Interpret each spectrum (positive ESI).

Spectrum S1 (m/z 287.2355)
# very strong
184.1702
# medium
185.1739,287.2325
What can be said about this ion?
[M+H]+ of C15H30N2O3, probably carboxymethyl-dimethyl-[3-(octanoylamino)propyl]azanium, CCCCCCCC(=O)NCCC[N+](C)(C)CC(=O)[O-]. It comes off at 3.3 min.
Possible structures for C15H30N2O3 [M+H]+ (probability): 82% carboxymethyl-dimethyl-[3-(octanoylamino)propyl]azanium, CCCCCCCC(=O)NCCC[N+](C)(C)CC(=O)[O-]; 18% other

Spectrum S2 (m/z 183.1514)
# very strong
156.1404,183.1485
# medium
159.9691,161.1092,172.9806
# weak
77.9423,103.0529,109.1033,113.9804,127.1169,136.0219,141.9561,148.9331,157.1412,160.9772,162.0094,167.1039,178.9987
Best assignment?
Composition C10H19N2O+; not identified further. A better scan would help confirm this. Some main peaks are unassigned, so the spectrum may be mixed. It comes off at 3.4 min.

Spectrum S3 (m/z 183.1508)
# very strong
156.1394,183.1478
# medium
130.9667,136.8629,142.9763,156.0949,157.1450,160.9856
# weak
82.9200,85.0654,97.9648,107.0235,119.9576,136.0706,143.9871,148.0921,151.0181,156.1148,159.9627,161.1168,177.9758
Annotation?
Precursor loses HCN to 156.1394. Composition C10H19N2O+; not identified further. A better scan would help confirm this. It comes off at 3.4 min.

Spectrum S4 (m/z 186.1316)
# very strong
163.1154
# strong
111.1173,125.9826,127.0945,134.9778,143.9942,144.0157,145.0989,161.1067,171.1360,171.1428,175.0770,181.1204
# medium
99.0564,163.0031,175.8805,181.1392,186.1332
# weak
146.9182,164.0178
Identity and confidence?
No confident formula. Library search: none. It comes off at 3.6 min.

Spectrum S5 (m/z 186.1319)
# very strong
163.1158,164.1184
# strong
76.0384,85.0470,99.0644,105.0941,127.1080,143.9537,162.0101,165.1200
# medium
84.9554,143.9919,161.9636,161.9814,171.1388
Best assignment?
No confident formula. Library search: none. It comes off at 3.8 min.

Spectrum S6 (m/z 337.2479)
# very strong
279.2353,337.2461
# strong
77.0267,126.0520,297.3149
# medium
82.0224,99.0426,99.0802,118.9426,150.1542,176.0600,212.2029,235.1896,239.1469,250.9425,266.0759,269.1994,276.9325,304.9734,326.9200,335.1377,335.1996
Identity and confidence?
Ion formula probably C17H34N2NaO3+. Another ion of the same compound would help confirm this. Some main peaks are unassigned, so the spectrum may be mixed. It comes off at 4.1 min.

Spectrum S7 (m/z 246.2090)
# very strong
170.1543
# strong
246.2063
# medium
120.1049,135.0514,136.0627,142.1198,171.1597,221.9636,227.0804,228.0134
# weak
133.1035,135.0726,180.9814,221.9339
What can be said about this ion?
Ion formula probably C13H28NO3+. It comes off at 4.1 min.

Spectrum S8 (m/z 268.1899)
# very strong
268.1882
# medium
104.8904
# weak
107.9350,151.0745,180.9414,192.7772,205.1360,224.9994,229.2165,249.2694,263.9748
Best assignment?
Ion formula probably C13H27NNaO3+. Another ion of the same compound would help confirm this. It comes off at 4.1 min.

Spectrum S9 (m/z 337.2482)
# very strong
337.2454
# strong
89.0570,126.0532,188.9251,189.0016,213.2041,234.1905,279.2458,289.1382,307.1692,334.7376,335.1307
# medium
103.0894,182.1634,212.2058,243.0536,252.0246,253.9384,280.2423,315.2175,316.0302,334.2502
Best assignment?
Ion formula probably C17H34N2NaO3+. Another ion of the same compound would help confirm this. Some main peaks are unassigned, so the spectrum may be mixed. It comes off at 4.1 min.

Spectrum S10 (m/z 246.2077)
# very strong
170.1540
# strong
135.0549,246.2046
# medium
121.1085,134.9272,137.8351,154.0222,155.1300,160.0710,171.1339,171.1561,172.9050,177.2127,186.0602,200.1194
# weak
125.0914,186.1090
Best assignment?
Ion formula probably C13H28NO3+. A better scan would help confirm this. Some main peaks are unassigned, so the spectrum may be mixed. It comes off at 4.1 min.

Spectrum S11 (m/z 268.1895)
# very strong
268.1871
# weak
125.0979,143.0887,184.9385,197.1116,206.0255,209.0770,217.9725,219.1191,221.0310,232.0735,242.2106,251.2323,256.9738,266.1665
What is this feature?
Ion formula probably C13H27NNaO3+. Another ion of the same compound would help confirm this. It comes off at 4.1 min.

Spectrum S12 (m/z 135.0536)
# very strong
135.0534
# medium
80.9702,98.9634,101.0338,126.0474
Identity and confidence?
Ion formula probably C5H8N2NaO+. Another ion of the same compound would help confirm this. It comes off at 4.2 min.

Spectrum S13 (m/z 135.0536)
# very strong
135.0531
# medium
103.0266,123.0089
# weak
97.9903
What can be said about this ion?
Precursor loses CH4O to 103.0266. Ion formula probably C5H8N2NaO+. Another ion of the same compound would help confirm this. It comes off at 4.3 min.

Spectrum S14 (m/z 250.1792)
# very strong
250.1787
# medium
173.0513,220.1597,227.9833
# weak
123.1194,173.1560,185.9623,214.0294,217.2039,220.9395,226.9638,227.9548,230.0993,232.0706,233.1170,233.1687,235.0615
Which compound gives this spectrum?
Ion formula probably C13H25NNaO2+. Another ion of the same compound would help confirm this. It comes off at 4.5 min.

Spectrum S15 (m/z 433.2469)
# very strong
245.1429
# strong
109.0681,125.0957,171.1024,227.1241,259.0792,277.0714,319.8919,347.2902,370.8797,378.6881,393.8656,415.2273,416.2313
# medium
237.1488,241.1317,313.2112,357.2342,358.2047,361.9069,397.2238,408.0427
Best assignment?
Precursor loses 2 H2O to 397.2238. Ion formula probably C21H37O9+. Some main peaks are unassigned, so the spectrum may be mixed. It comes off at 4.5 min.

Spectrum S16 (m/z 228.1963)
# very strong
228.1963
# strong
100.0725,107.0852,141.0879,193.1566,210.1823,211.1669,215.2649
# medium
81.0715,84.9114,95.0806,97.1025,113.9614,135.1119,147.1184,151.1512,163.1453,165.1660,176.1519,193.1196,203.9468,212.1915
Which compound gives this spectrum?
Precursor loses NH3 to 211.1669, H2O + NH3 to 193.1566. Composition C13H26NO2+; not identified further. A better scan would help confirm this. Some main peaks are unassigned, so the spectrum may be mixed. It comes off at 4.5 min.

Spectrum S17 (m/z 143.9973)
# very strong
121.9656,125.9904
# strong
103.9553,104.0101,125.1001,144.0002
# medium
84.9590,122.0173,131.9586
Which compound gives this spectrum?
Likely inorganic or metal-containing ion. A better scan would help confirm this. It comes off at 4.5 min.

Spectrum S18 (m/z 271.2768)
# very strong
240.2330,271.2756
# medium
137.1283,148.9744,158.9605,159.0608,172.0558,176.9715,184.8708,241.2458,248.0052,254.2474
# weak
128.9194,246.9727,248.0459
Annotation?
Precursor loses NH3 to 254.2474, CH5N to 240.2330. Fragments: 254.2474 C16H32NO+, 240.2330 C15H30NO+. Ion formula probably C16H35N2O+. It comes off at 4.6 min.

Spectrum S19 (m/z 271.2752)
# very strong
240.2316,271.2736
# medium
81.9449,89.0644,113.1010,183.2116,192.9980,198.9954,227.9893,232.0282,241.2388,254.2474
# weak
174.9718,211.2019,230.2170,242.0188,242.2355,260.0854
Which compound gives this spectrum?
Precursor loses NH3 to 254.2474, CH5N to 240.2316. [M+H]+ of C16H34N2O; a weak lead is putrescine-C12:0, CCCCCCCCCCCC(=O)NCCCCN or something close to it. A better scan would help confirm this. It comes off at 4.7 min.

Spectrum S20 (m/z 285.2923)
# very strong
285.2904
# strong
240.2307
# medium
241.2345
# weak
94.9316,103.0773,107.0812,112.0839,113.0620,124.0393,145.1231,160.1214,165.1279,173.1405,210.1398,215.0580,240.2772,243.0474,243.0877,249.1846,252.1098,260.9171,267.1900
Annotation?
Precursor loses C2H7N to 240.2307. Ion C17H37N2O+, likely [M+H]+ of C17H36N2O; structure open. It comes off at 4.7 min.
Possible structures for C17H36N2O [M+H]+ (probability): 13% N-[3-(Dimethylamino)propyl]dodecanamide, CCCCCCCCCCCC(=O)NCCCN(C)C; 13% N-[2-(dimethylamino)ethyl]tridecanamide, CCCCCCCCCCCCC(=O)NCCN(C)C; 3% N-[3-(ethylamino)propyl]dodecanamide, CCCCCCCCCCCC(=O)NCCCNCC; 71% other

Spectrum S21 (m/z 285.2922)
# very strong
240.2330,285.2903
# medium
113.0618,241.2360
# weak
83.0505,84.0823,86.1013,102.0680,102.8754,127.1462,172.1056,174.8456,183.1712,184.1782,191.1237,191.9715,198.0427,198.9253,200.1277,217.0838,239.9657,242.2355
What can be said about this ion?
Precursor loses C2H7N to 240.2330. Ion C17H37N2O+, likely [M+H]+ of C17H36N2O; structure open. A better scan would help confirm this. It comes off at 4.8 min.
Possible structures for C17H36N2O [M+H]+ (probability): 14% N-[3-(Dimethylamino)propyl]dodecanamide, CCCCCCCCCCCC(=O)NCCCN(C)C; 5% N-[2-(dimethylamino)ethyl]tridecanamide, CCCCCCCCCCCCC(=O)NCCN(C)C; 3% N-[3-(ethylamino)propyl]dodecanamide, CCCCCCCCCCCC(=O)NCCCNCC; 78% other

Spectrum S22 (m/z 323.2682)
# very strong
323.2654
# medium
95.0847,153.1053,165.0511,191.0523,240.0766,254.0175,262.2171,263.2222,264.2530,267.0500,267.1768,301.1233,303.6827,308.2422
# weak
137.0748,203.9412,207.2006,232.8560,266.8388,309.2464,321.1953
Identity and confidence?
Ion formula probably C17H36N2NaO2+. Another ion of the same compound would help confirm this. It comes off at 4.8 min.

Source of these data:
Organism or sample type: Homo sapiens
Mass spectrometer: maXis
Sample metadata: clinical group: healthy; material: hand skin swab; extract: ethanol-water (1:1); method: C18 reverse phase, ESI positive, maXis
Study: Trace detection of skin molecules on objects Volunteers 1-11 MS/MS Data
MassIVE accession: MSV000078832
